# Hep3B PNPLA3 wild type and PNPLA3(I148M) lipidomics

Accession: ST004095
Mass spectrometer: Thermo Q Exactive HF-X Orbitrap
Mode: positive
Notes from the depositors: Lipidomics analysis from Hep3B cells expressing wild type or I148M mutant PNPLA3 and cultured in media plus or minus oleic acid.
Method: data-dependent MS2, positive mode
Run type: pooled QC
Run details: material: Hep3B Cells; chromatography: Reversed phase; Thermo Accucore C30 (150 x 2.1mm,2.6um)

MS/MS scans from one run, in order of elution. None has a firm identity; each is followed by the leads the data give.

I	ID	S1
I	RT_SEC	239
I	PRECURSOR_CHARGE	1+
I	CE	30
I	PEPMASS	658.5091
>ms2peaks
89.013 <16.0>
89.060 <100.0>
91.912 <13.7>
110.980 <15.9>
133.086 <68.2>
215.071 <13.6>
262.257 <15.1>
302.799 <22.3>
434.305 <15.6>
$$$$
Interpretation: Tentative composition C33H72NO11+. Estimated probability 0.69.
Fragment ions: 89.060: C4H9O2+; 133.086: C6H13O3+; 215.071: C13H11O3+
Candidates for C33H68O11 [M+NH4]+, with the chance of each: C13-Alcohol-10-ethoxylate, CCCCCCCCCCCCCOCCOCCOCCOCCOCCOCCOCCOCCOCCOCCO, p=0.16; other, p=0.84

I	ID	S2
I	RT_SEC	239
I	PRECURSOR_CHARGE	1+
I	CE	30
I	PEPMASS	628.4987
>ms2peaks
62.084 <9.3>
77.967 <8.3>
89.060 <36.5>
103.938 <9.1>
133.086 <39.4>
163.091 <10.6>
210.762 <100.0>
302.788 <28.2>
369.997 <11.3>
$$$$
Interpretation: Tentative composition C32H70NO10+. Some main peaks are unassigned, so the spectrum may be mixed.

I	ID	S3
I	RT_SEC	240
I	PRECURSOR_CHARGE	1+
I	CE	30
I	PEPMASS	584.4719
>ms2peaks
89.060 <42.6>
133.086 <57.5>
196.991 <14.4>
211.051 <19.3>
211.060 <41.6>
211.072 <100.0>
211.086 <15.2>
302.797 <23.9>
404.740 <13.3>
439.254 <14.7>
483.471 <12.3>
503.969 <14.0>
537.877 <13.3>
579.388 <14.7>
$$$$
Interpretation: No confident formula. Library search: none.

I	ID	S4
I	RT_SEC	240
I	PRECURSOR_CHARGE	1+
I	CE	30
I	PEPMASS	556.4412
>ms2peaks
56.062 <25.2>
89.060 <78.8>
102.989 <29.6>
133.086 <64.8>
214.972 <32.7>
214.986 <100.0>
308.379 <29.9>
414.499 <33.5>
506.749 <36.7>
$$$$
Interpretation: Tentative composition C28H62NO9+.

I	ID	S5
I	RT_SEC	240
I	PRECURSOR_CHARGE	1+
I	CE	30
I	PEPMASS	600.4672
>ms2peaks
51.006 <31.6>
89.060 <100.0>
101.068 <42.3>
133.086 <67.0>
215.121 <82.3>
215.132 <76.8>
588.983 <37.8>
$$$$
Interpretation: Tentative composition C30H66NO10+. Estimated probability 0.89.
Fragment ions: 89.060: C4H9O2+; 133.086: C6H13O3+; 215.132: C14H17NO+•

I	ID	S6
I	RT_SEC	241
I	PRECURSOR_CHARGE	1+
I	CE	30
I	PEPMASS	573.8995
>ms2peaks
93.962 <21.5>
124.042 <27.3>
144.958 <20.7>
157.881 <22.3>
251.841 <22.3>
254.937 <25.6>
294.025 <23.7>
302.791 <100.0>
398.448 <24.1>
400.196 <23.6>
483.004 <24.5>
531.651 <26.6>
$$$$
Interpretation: Likely inorganic or metal-containing ion. Estimated probability 0.65.

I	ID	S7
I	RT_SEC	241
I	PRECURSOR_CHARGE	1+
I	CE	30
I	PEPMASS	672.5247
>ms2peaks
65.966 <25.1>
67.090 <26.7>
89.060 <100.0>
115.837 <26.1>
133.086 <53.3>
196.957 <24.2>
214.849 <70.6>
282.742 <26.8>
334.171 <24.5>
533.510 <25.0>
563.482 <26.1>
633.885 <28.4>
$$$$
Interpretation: No confident formula. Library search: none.

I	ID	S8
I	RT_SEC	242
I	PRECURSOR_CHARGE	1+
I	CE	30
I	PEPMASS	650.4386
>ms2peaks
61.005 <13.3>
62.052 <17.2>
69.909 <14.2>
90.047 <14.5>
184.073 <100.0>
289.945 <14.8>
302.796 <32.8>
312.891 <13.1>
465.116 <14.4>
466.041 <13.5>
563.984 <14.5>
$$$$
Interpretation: Probably PC 25:1;O, C33H64NO9P, as [M+H]+. Some main peaks are unassigned, so the spectrum may be mixed.

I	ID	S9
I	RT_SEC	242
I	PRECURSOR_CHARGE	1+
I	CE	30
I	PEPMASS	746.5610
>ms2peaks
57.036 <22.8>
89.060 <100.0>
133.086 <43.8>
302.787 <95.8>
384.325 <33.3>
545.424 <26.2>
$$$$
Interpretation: Tentative composition C37H80NO13+. Estimated probability 0.55.
Fragment ions: 89.060: C4H9O2+; 133.086: C6H13O3+
Candidates for C37H76O13 [M+NH4]+, with the chance of each: CCCCCCCCCCCCCOCCOCCOCCOCCOCCOCCOCCOCCOCCOCCOCCOCCO, p=0.16; other, p=0.84

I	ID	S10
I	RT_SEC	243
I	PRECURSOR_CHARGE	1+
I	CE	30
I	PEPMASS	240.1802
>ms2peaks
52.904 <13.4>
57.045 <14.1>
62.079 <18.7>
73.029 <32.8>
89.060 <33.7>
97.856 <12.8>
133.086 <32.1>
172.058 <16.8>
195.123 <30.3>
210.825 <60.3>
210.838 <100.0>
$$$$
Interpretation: Tentative composition C10H26NO5+. The call may need more than this one scan. Some main peaks are unassigned, so the spectrum may be mixed.

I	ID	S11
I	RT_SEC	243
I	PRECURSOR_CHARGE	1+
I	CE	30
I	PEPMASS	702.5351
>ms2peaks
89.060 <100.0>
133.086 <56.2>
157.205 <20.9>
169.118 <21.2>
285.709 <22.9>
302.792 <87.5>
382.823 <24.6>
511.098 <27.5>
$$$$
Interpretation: Tentative composition C35H76NO12+. Some main peaks are unassigned, so the spectrum may be mixed.

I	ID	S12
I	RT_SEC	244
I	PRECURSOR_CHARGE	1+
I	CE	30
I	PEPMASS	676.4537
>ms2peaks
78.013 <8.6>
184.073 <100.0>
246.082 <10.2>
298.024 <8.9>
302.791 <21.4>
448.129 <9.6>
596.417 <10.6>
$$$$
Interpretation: Probably PS 29:0, C35H68NO10P, as [M+H-H2O]+. Estimated probability 0.75.
Fragment ions: 184.073: C5H15NO4P+

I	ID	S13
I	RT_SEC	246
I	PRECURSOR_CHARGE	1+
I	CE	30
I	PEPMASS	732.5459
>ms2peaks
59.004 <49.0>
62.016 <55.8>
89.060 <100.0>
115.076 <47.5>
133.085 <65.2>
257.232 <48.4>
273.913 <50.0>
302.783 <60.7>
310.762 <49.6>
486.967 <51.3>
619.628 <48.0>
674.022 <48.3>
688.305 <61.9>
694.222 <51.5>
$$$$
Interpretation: Ion C36H78NO13+, likely [M+NH4]+ of C36H74O13; structure open. Some main peaks are unassigned, so the spectrum may be mixed.

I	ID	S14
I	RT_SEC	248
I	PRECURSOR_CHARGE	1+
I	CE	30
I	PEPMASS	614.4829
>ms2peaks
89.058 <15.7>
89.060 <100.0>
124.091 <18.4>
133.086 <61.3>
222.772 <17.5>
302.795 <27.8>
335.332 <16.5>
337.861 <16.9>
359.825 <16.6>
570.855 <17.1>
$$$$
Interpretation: Tentative composition C31H68NO10+. Estimated probability 0.53.
Fragment ions: 89.060: C4H9O2+; 133.086: C6H13O3+; 335.332: C23H43O+
Candidates for C31H64O10 [M+NH4]+, with the chance of each: CCCCCCCCCCCCCOCCOCCOCCOCCOCCOCCOCCOCCOCCO, p=0.16; other, p=0.84

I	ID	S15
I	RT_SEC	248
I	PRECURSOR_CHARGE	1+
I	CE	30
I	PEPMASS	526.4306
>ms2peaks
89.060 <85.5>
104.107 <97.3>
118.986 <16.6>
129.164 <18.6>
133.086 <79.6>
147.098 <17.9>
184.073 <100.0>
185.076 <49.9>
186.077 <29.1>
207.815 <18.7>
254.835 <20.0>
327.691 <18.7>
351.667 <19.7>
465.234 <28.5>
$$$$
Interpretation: No confident formula. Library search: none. The spectrum may be mixed.

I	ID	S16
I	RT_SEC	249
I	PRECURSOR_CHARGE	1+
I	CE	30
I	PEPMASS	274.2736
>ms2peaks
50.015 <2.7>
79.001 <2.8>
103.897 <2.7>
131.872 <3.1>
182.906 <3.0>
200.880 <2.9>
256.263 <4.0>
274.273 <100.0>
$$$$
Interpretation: Tentative composition C16H36NO2+.

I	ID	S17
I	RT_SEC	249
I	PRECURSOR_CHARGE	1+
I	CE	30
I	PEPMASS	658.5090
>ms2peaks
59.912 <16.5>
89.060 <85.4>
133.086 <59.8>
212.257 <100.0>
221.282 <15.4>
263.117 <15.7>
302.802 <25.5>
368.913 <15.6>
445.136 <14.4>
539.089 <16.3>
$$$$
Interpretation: Tentative composition C33H72NO11+. Some main peaks are unassigned, so the spectrum may be mixed.

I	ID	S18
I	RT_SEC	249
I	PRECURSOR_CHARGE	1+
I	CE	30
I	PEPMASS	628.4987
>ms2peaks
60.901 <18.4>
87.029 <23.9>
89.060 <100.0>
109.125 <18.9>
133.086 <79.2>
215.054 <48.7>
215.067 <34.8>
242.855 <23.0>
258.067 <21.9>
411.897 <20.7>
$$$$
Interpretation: Tentative composition C32H70NO10+.

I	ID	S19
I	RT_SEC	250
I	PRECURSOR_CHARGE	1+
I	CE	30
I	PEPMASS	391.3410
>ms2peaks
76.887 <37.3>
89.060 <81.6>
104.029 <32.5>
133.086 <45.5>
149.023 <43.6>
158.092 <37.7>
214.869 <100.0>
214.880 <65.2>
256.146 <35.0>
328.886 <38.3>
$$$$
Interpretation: Tentative composition C22H47O5+. The call may need more than this one scan. Some main peaks are unassigned, so the spectrum may be mixed.

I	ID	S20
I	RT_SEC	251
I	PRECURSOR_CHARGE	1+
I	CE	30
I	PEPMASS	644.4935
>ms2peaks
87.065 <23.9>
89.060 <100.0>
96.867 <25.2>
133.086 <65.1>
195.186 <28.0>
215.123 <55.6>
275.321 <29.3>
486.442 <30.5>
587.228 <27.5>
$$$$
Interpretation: Tentative composition C32H70NO11+. Some main peaks are unassigned, so the spectrum may be mixed.

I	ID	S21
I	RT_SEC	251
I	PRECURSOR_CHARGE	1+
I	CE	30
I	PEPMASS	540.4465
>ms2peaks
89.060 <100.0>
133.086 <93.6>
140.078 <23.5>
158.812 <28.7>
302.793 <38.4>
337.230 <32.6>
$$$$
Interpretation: Tentative composition C28H62NO8+. Estimated probability 0.55.
Candidates for C28H58O8 [M+NH4]+, with the chance of each: CCCCCCCCCCCCCCOCCOCCOCCOCCOCCOCCOCCO, p=0.22; other, p=0.78

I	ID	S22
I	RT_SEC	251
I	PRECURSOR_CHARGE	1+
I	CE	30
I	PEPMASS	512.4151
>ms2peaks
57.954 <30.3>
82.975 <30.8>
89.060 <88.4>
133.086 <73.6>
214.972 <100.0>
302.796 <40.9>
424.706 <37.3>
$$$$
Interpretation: Tentative composition C26H58NO8+.

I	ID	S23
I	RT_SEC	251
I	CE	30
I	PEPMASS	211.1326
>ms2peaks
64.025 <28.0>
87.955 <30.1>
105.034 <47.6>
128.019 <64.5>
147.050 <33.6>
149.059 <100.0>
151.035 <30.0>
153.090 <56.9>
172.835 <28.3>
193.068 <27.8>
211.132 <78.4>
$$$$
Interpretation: Tentative composition C12H19O3+. The spectrum may be mixed.

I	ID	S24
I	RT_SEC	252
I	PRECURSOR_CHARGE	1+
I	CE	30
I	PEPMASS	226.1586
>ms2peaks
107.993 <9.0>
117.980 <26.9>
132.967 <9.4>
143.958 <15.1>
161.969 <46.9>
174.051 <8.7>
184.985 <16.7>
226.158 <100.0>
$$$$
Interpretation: Likely inorganic or metal-containing ion. Estimated probability 0.80. The spectrum may be mixed.

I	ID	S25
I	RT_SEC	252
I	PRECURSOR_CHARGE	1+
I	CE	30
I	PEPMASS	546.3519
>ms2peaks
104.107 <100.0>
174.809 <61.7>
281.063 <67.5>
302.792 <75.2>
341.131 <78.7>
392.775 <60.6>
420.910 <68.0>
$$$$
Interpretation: Ion formula C26H54NNaO7P+; adduct and structure open. This scan alone may not settle the call. Some main peaks are unassigned, so the spectrum may be mixed.

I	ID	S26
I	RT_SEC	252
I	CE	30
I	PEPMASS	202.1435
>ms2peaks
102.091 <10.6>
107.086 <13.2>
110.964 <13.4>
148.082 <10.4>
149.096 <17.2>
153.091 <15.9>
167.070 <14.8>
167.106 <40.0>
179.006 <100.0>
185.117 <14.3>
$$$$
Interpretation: Ion formula C10H20NO3+; adduct and structure open. This scan alone may not settle the call. The spectrum may be mixed.

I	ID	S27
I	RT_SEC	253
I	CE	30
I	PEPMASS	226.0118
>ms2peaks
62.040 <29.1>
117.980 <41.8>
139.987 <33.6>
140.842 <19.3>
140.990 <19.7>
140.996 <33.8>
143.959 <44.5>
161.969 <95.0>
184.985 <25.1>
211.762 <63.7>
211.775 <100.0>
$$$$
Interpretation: Likely inorganic or metal-containing ion. Estimated probability 0.65. The spectrum may be mixed.

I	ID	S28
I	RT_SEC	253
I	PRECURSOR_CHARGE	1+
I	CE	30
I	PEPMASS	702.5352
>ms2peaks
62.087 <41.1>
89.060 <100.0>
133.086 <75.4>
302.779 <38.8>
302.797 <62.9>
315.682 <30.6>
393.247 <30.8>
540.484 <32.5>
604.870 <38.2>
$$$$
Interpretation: Tentative composition C35H76NO12+. Some main peaks are unassigned, so the spectrum may be mixed.

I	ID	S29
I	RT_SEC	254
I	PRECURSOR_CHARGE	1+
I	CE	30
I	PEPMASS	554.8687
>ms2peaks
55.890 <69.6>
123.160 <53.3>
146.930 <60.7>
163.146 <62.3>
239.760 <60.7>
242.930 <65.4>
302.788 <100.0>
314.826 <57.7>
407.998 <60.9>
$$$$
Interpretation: Likely inorganic or metal-containing ion. Estimated probability 0.65.
